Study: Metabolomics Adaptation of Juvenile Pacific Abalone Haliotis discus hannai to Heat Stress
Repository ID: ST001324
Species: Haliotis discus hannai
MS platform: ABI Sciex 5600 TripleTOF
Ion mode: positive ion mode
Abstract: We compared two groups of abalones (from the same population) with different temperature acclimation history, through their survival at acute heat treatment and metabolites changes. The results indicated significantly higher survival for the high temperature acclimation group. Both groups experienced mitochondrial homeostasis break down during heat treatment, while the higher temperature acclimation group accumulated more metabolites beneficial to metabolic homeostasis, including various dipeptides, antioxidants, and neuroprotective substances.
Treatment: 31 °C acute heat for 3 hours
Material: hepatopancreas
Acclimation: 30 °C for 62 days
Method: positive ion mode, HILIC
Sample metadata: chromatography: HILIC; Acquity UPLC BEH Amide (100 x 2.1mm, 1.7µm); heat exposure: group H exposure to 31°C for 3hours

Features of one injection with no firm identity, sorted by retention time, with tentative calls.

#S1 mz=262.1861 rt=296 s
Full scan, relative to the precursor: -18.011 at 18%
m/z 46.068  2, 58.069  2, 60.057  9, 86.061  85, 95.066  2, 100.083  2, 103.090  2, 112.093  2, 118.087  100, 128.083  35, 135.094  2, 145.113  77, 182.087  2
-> Fragments with one fitting formula: 118.087 C5H12NO2+, 86.061 C4H8NO+.

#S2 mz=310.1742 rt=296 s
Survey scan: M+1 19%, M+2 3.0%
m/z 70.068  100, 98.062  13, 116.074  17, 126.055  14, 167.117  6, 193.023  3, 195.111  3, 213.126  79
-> Tentative composition C15H24N3O4+. This spectrum alone may not be enough to confirm it. Much of the strong signal is not assigned to this ion.

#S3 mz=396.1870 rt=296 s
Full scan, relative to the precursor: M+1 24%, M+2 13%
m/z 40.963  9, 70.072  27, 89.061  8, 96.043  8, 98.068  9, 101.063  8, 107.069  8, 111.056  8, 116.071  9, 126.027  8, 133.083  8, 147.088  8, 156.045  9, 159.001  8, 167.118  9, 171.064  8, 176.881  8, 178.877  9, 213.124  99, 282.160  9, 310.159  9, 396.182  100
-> Fragments with one fitting formula: 116.071 C5H10NO2+, 89.061 C4H9O2+.
